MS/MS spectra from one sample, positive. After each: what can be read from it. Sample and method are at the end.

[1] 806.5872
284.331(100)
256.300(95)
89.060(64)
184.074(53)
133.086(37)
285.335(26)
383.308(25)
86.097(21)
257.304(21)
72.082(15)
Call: By mass alone: 133.086 C6H13O3+, 89.060 C4H9O2+, 86.097 C5H12N+, 72.082 C4H10N+. Often a marker: 133.086 (polyethylene glycol unit), 89.060 (polyethylene glycol unit); isomers are possible. Observed at 12.4 min.

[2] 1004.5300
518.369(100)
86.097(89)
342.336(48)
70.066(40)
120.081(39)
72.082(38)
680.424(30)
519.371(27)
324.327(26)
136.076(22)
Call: By mass alone: 136.076 C8H10NO+, 86.097 C5H12N+, 72.082 C4H10N+, 70.066 C4H8N+. Often a marker: 136.076 (tyrosine immonium), 70.066 (proline immonium); isomers are possible. Observed at 11.4 min.

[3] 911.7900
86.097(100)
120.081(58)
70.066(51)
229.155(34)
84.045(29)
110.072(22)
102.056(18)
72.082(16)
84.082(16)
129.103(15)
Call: By mass alone: 102.056 C4H8NO2+, 86.097 C5H12N+, 84.082 C5H10N+, 84.045 C4H6NO+, 72.082 C4H10N+, 70.066 C4H8N+. Often a marker: 86.097 (leucine or isoleucine immonium), 84.082 (lysine or pipecolate immonium), 84.045 (glutamate or glutamine fragment); isomers are possible. Observed at 9.3 min.

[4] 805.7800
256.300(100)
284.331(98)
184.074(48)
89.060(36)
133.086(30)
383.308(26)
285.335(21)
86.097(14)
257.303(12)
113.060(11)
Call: By mass alone: 113.060 C6H9O2+, 89.060 C4H9O2+, 86.097 C5H12N+. Often a marker: 89.060 (polyethylene glycol unit); isomers are possible. Observed at 12.4 min.

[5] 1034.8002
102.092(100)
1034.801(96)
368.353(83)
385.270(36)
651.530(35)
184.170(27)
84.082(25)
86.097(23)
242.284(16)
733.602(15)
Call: By mass alone: 102.092 C5H12NO+, 86.097 C5H12N+, 84.082 C5H10N+. Often a marker: 84.082 (lysine or pipecolate immonium); isomers are possible. Observed at 12.4 min.

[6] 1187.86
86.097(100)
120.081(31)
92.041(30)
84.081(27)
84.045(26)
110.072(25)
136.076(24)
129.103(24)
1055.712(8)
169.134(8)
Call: By mass alone: 169.134 C9H17N2O+, 86.097 C5H12N+, 84.081 C5H10N+, 84.045 C4H6NO+. Often a marker: 86.097 (leucine or isoleucine immonium), 84.081 (lysine or pipecolate immonium), 84.045 (glutamate or glutamine fragment); isomers are possible. Observed at 10.5 min.

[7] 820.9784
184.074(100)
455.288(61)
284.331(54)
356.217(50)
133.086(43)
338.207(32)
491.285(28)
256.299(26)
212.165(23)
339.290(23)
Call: Unknown. Observed at 12.0 min.

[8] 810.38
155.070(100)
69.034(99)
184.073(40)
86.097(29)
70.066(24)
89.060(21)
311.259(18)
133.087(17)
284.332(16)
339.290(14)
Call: By mass alone: 133.087 C6H13O3+, 89.060 C4H9O2+, 86.097 C5H12N+, 70.066 C4H8N+, 69.034 C4H5O+. Often a marker: 133.087 (polyethylene glycol unit), 89.060 (polyethylene glycol unit), 70.066 (proline immonium); isomers are possible. Observed at 12.1 min.

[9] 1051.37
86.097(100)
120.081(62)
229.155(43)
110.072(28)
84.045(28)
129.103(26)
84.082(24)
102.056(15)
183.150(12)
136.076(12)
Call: By mass alone: 136.076 C8H10NO+, 102.056 C4H8NO2+, 86.097 C5H12N+, 84.082 C5H10N+, 84.045 C4H6NO+. Often a marker: 86.097 (leucine or isoleucine immonium), 84.082 (lysine or pipecolate immonium), 84.045 (glutamate or glutamine fragment); isomers are possible. Observed at 9.3 min.

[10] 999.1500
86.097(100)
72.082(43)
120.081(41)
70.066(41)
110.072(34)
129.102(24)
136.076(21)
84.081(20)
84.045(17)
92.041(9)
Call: By mass alone: 110.072 C5H8N3+, 86.097 C5H12N+, 84.081 C5H10N+, 84.045 C4H6NO+, 72.082 C4H10N+, 70.066 C4H8N+. Often a marker: 110.072 (histidine immonium), 84.081 (lysine or pipecolate immonium), 84.045 (glutamate or glutamine fragment); isomers are possible. Observed at 11.1 min.

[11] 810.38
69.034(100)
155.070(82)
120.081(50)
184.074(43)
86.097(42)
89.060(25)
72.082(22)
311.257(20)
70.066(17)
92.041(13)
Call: By mass alone: 89.060 C4H9O2+, 86.097 C5H12N+, 72.082 C4H10N+, 70.066 C4H8N+, 69.034 C4H5O+. Often a marker: 89.060 (polyethylene glycol unit), 70.066 (proline immonium); isomers are possible. Observed at 11.7 min.

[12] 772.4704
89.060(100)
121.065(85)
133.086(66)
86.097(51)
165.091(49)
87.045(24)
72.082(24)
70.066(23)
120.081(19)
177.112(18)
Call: By mass alone: 133.086 C6H13O3+, 121.065 C8H9O+, 89.060 C4H9O2+, 87.045 C4H7O2+, 86.097 C5H12N+, 72.082 C4H10N+, 70.066 C4H8N+. Often a marker: 133.086 (polyethylene glycol unit), 89.060 (polyethylene glycol unit), 70.066 (proline immonium); isomers are possible. Observed at 10.7 min.

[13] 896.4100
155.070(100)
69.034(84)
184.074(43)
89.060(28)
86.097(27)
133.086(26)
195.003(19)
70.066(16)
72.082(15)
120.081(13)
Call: By mass alone: 89.060 C4H9O2+, 86.097 C5H12N+, 70.066 C4H8N+, 69.034 C4H5O+. Often a marker: 89.060 (polyethylene glycol unit), 70.066 (proline immonium); isomers are possible. Observed at 12.4 min.

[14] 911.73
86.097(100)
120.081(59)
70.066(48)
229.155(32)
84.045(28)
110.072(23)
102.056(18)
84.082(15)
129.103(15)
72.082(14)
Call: By mass alone: 102.056 C4H8NO2+, 86.097 C5H12N+, 84.082 C5H10N+, 84.045 C4H6NO+, 72.082 C4H10N+, 70.066 C4H8N+. Often a marker: 86.097 (leucine or isoleucine immonium), 84.082 (lysine or pipecolate immonium), 84.045 (glutamate or glutamine fragment); isomers are possible. Observed at 9.2 min.

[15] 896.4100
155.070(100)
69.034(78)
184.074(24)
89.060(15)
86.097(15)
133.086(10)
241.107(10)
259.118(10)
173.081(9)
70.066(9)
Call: By mass alone: 89.060 C4H9O2+, 86.097 C5H12N+, 70.066 C4H8N+, 69.034 C4H5O+. Often a marker: 89.060 (polyethylene glycol unit); isomers are possible. Observed at 12.5 min.

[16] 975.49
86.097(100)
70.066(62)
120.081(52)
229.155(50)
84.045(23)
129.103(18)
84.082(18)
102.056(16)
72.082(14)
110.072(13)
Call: By mass alone: 102.056 C4H8NO2+, 86.097 C5H12N+, 84.082 C5H10N+, 84.045 C4H6NO+, 72.082 C4H10N+, 70.066 C4H8N+. Often a marker: 86.097 (leucine or isoleucine immonium), 84.082 (lysine or pipecolate immonium), 84.045 (glutamate or glutamine fragment); isomers are possible. Observed at 9.4 min.

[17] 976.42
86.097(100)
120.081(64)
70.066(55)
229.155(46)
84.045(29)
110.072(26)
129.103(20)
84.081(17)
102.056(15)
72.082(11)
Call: By mass alone: 102.056 C4H8NO2+, 86.097 C5H12N+, 84.081 C5H10N+, 84.045 C4H6NO+, 72.082 C4H10N+, 70.066 C4H8N+. Often a marker: 86.097 (leucine or isoleucine immonium), 84.081 (lysine or pipecolate immonium), 84.045 (glutamate or glutamine fragment); isomers are possible. Observed at 9.2 min.

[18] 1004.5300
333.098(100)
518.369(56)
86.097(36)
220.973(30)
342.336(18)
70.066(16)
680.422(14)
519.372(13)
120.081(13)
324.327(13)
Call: By mass alone: 86.097 C5H12N+, 70.066 C4H8N+. Often a marker: 70.066 (proline immonium); isomers are possible. Observed at 11.6 min.

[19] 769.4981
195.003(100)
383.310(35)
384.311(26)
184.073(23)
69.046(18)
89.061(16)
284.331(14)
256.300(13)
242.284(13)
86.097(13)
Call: By mass alone: 89.061 C4H9O2+, 86.097 C5H12N+, 69.046 C3H5N2+. Often a marker: 89.061 (polyethylene glycol unit); isomers are possible. Observed at 12.5 min.

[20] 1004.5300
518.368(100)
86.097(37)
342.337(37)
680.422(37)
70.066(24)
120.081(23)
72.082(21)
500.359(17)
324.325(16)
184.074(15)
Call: By mass alone: 86.097 C5H12N+, 72.082 C4H10N+, 70.066 C4H8N+. Often a marker: 70.066 (proline immonium); isomers are possible. Observed at 11.9 min.

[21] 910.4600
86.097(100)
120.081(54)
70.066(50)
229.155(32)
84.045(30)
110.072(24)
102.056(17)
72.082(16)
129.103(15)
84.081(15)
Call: By mass alone: 102.056 C4H8NO2+, 86.097 C5H12N+, 84.081 C5H10N+, 84.045 C4H6NO+, 72.082 C4H10N+, 70.066 C4H8N+. Often a marker: 86.097 (leucine or isoleucine immonium), 84.045 (glutamate or glutamine fragment), 70.066 (proline immonium); isomers are possible. Observed at 9.2 min.

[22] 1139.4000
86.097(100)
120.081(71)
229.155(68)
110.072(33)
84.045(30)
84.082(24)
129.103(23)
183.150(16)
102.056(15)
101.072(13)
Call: By mass alone: 102.056 C4H8NO2+, 101.072 C4H9N2O+, 86.097 C5H12N+, 84.082 C5H10N+, 84.045 C4H6NO+. Often a marker: 86.097 (leucine or isoleucine immonium), 84.082 (lysine or pipecolate immonium), 84.045 (glutamate or glutamine fragment); isomers are possible. Observed at 9.2 min.

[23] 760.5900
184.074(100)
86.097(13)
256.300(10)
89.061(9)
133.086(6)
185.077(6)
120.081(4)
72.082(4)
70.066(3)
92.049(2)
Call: By mass alone: 89.061 C4H9O2+, 86.097 C5H12N+. Observed at 11.5 min.

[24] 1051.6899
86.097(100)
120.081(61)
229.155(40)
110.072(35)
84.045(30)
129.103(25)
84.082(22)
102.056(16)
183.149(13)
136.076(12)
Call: By mass alone: 136.076 C8H10NO+, 102.056 C4H8NO2+, 86.097 C5H12N+, 84.082 C5H10N+, 84.045 C4H6NO+. Often a marker: 86.097 (leucine or isoleucine immonium), 84.082 (lysine or pipecolate immonium), 84.045 (glutamate or glutamine fragment); isomers are possible. Observed at 9.4 min.

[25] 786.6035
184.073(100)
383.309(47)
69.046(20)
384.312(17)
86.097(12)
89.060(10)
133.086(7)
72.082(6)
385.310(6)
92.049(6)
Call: By mass alone: 89.060 C4H9O2+, 86.097 C5H12N+, 72.082 C4H10N+, 69.046 C3H5N2+. Observed at 12.3 min.

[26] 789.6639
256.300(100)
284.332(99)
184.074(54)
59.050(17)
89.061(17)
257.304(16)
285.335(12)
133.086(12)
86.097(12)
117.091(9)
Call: By mass alone: 133.086 C6H13O3+, 117.091 C6H13O2+, 89.061 C4H9O2+, 86.097 C5H12N+, 59.050 C3H7O+. Often a marker: 89.061 (polyethylene glycol unit); isomers are possible. Observed at 12.4 min.

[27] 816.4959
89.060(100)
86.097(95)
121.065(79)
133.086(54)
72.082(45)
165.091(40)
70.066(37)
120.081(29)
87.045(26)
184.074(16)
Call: By mass alone: 133.086 C6H13O3+, 121.065 C8H9O+, 89.060 C4H9O2+, 87.045 C4H7O2+, 86.097 C5H12N+, 72.082 C4H10N+, 70.066 C4H8N+. Often a marker: 133.086 (polyethylene glycol unit), 89.060 (polyethylene glycol unit), 70.066 (proline immonium); isomers are possible. Observed at 10.7 min.

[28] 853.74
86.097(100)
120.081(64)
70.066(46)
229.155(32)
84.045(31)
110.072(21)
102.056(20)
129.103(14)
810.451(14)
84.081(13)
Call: By mass alone: 102.056 C4H8NO2+, 86.097 C5H12N+, 84.081 C5H10N+, 84.045 C4H6NO+, 70.066 C4H8N+. Often a marker: 86.097 (leucine or isoleucine immonium), 84.045 (glutamate or glutamine fragment), 70.066 (proline immonium); isomers are possible. Observed at 9.2 min.

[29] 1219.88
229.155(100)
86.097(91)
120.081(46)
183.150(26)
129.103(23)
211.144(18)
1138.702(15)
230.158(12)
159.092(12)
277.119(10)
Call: By mass alone: 159.092 C10H11N2+, 86.097 C5H12N+. Often a marker: 86.097 (leucine or isoleucine immonium); isomers are possible. Observed at 9.4 min.

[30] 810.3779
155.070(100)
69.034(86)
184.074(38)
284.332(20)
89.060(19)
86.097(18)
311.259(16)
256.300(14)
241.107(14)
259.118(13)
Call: By mass alone: 89.060 C4H9O2+, 86.097 C5H12N+, 69.034 C4H5O+. Often a marker: 89.060 (polyethylene glycol unit); isomers are possible. Observed at 12.5 min.

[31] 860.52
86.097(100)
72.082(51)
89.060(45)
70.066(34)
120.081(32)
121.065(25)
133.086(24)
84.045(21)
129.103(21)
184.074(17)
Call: By mass alone: 133.086 C6H13O3+, 121.065 C8H9O+, 89.060 C4H9O2+, 86.097 C5H12N+, 84.045 C4H6NO+, 72.082 C4H10N+, 70.066 C4H8N+. Often a marker: 133.086 (polyethylene glycol unit), 89.060 (polyethylene glycol unit), 84.045 (glutamate or glutamine fragment); isomers are possible. Observed at 10.8 min.

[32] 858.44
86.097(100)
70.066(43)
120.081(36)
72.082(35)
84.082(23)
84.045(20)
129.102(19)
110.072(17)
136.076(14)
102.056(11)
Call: By mass alone: 136.076 C8H10NO+, 102.056 C4H8NO2+, 86.097 C5H12N+, 84.082 C5H10N+, 84.045 C4H6NO+, 72.082 C4H10N+, 70.066 C4H8N+. Often a marker: 84.082 (lysine or pipecolate immonium), 84.045 (glutamate or glutamine fragment), 70.066 (proline immonium); isomers are possible. Observed at 10.5 min.

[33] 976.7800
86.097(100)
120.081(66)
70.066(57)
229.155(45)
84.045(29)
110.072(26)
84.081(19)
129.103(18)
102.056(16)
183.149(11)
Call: By mass alone: 102.056 C4H8NO2+, 86.097 C5H12N+, 84.081 C5H10N+, 84.045 C4H6NO+, 70.066 C4H8N+. Often a marker: 86.097 (leucine or isoleucine immonium), 84.081 (lysine or pipecolate immonium), 84.045 (glutamate or glutamine fragment); isomers are possible. Observed at 9.2 min.

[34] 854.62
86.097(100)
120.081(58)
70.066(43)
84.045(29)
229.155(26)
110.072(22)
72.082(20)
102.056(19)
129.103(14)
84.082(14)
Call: By mass alone: 102.056 C4H8NO2+, 86.097 C5H12N+, 84.082 C5H10N+, 84.045 C4H6NO+, 72.082 C4H10N+, 70.066 C4H8N+. Often a marker: 86.097 (leucine or isoleucine immonium), 84.045 (glutamate or glutamine fragment), 70.066 (proline immonium); isomers are possible. Observed at 9.3 min.

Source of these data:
Sample origin: Nostoc punctiforme
Mass spectrometer: Q Exactive
Preparation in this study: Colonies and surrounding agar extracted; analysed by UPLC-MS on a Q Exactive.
Strain: ATCC 29133 (PCC 73102)
Genotype: pks2 knockout
Study: Nostoc punctiforme ATCC 29133
Repository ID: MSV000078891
